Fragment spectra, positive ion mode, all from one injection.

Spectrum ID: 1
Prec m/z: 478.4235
478.424 → 243 <C30H56NO3+ (precursor)>
461.394 → 78 <C30H53O3+ (NH3 lost)>
460.387 → 85
444.391 → 177
443.388 → 999 <C30H51O2+ (H2O + NH3 lost)>
426.379 → 158
425.377 → 693 <C30H49O+ (2 H2O + NH3 lost)>
247.204 → 215 <C17H27O+>
229.192 → 81
205.193 → 87 <C15H25+>
191.180 → 205
147.117 → 87 <C11H15+>
135.115 → 84 <C10H15+>
109.101 → 82 <C8H13+>
$$$$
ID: Tentatively Cabraleadiol, CC(C)(O)C1CCC(C)(C2CCC3(C)C2CCC2C4(C)CCC(O)C(C)(C)C4CCC23C)O1 or a related isomer (C30H52O3, [M+NH4]+). Eluted at 551 s.
Candidates for C30H52O3 [M+NH4]+, with the chance of each: Cabraleadiol, CC(C)(O)C1CCC(C)(C2CCC3(C)C2CCC2C4(C)CCC(O)C(C)(C)C4CCC23C)O1, p=0.18; C=C(CCC(O)C(C)(C)O)C1CCC2(C)C1CCC1C3(C)CCC(O)C(C)(C)C3CCC12C, p=0.04; Protopanaxadiol, CC(C)=CCCC(C)(O)C1CCC2(C)C1C(O)CC1C3(C)CCC(O)C(C)(C)C3CCC12C, p=0.03; none of these, p=0.75

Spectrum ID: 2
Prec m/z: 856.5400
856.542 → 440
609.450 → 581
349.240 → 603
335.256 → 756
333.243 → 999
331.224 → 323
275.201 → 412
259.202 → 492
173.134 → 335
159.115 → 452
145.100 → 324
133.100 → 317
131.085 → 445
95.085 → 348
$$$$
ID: Low-mass fragments fit 159.115 C12H15+, 145.100 C11H13+, 131.085 C10H11+, 95.085 C7H11+. Eluted at 551 s.

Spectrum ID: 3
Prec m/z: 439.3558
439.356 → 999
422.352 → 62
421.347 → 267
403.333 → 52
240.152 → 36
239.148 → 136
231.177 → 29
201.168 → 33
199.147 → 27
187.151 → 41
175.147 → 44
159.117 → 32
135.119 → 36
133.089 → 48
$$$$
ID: The ion is C30H47O2+. Eluted at 555 s.

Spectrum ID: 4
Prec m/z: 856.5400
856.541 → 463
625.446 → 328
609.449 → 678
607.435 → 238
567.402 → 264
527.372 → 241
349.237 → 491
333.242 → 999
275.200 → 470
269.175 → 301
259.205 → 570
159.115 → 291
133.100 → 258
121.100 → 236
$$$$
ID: Low-mass fragments fit 159.115 C12H15+. Eluted at 558 s.

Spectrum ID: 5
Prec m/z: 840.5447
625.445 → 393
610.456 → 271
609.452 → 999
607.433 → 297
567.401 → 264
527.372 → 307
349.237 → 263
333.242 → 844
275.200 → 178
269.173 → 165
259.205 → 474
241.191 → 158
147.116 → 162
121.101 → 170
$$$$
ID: Low-mass fragments fit 147.116 C11H15+. Eluted at 560 s.

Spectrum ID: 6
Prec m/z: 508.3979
474.364 → 179
473.361 → 999 <C30H49O4+ (H2O + NH3 lost)>
455.359 → 185
333.276 → 231 <C22H37O2+>
175.148 → 160 <C13H19+>
161.131 → 168
149.133 → 210
147.117 → 191
141.091 → 419
135.117 → 214 <C10H15+>
109.101 → 154 <C8H13+>
107.086 → 188
95.085 → 224 <C7H11+>
93.068 → 137 <C7H9+>
$$$$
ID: Best ion formula, uncertain: C30H54NO5+. Eluted at 560 s.

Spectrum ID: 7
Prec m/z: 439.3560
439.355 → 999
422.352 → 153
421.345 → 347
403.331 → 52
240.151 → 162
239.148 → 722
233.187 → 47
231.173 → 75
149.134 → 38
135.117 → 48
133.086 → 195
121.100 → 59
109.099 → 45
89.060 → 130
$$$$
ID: Best ion formula, uncertain: C30H47O2+. Eluted at 561 s.

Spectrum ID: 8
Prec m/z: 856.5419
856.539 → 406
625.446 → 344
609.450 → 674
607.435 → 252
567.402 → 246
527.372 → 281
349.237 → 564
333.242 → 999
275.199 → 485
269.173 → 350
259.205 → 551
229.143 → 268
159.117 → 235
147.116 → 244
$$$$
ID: Low-mass fragments fit 159.117 C12H15+, 147.116 C11H15+. Eluted at 562 s.

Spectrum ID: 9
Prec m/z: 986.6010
627.456 → 189 <C39H63O6+>
610.453 → 86
609.449 → 327 <C39H61O5+>
569.420 → 213
529.386 → 288
489.358 → 287
349.235 → 327 <C21H33O4+>
336.260 → 138
335.255 → 999 <C21H35O3+>
309.206 → 108 <C18H29O4+>
275.199 → 159 <C18H27O2+>
261.220 → 101 <C18H29O+>
229.143 → 220 <C12H21O4+>
121.100 → 80
$$$$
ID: Best ion formula, uncertain: C51H88NO17+. Eluted at 564 s.

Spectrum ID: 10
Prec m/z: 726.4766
726.470 → 129 <C39H68NO11+ (precursor)>
333.242 → 150
313.180 → 217 <C20H25O3+>
270.315 → 999 <C18H40N+>
259.204 → 102 <C18H27O+>
241.142 → 96 <C13H21O4+>
229.144 → 94
133.104 → 91
121.100 → 109
119.083 → 94
109.101 → 105 <C8H13+>
105.071 → 105
95.084 → 140
93.068 → 126 <C7H9+>
$$$$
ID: The ion is C39H68NO11+. This scan alone may not settle the call. Eluted at 565 s.

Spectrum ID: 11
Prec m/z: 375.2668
375.266 → 550 <C27H35O+ (precursor)>
171.116 → 480 <C13H15+>
161.097 → 425
159.117 → 730
157.101 → 577 <C12H13+>
147.116 → 563 <C11H15+>
145.100 → 999 <C11H13+>
133.101 → 543
131.085 → 400 <C10H11+>
121.100 → 918
119.085 → 713 <C9H11+>
105.070 → 403 <C8H9+>
95.086 → 407 <C7H11+>
93.070 → 504 <C7H9+>
$$$$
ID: Best ion formula, uncertain: C27H35O+. Eluted at 567 s.
Candidates, with the chance of each: 3-hydroxy-10'-apo-alpha-carotenal, CC(C=CC=O)=CC=CC=C(C)C=CC=C(C)C=CC1C(C)=CC(O)CC1(C)C as [M+H-H2O]+, p=0.13; CC(C=CC=O)=CC=CC=C(C)C=CC=C(C)C=CC1C(C)=CC=CC1(C)C as [M+H]+ (in silico), p=0.09; none of these, p=0.78

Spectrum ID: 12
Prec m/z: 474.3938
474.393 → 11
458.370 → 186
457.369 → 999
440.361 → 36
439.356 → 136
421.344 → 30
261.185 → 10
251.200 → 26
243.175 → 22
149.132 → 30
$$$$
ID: Ion C30H52NO3+, likely [M+NH4]+ of C30H48O3; structure open. Eluted at 567 s.

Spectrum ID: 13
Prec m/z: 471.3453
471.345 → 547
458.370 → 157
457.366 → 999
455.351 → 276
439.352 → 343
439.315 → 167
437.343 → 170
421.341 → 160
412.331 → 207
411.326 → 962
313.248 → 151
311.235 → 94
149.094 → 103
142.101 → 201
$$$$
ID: Best ion formula, uncertain: C30H47O4+. Eluted at 569 s.

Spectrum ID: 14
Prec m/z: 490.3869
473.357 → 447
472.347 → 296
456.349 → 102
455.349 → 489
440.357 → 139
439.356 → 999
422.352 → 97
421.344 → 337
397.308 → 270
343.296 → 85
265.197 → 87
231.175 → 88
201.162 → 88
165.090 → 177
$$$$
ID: Ion C30H52NO4+, likely [M+NH4]+ of C30H48O4; structure open. Eluted at 570 s.

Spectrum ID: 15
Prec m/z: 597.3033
413.195 → 120 <C24H29O6+>
312.166 → 138
311.165 → 999
293.152 → 748 <C20H21O2+>
284.165 → 120
283.181 → 196
275.142 → 150 <C20H19O+>
265.162 → 278 <C12H25O6+>
247.146 → 179 <C19H19+>
157.106 → 91
149.095 → 375 <C10H13O+>
145.104 → 138
107.048 → 303 <C7H7O+>
91.059 → 90
$$$$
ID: Best ion formula, uncertain: C34H45O9+. Eluted at 570 s.
Candidates for C34H44O9 [M+H]+, with the chance of each: CCCC=CC=CC=CC(=O)OCC1(C)C2C3C=C(COC(C)=O)CC4(O)C(=O)C(C)=CC4C3(O)C(C)CC21OC(C)=O, p=0.20; CCCC=CC=CC=CC(=O)OC1C(C)C2(OC(C)=O)C3C=C(C)C(=O)C3C(O)C(CO)=CC2C2C(C)(C)C12OC(C)=O (in silico), p=0.03; none of these, p=0.77

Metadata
Species: Euphorbia lathyris
Mass spectrometer: Maxis II q-TOF
Preparation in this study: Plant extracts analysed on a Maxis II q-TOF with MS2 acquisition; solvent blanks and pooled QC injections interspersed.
Dataset: Various plant parts
Tags: Euphorbia, LC-MS
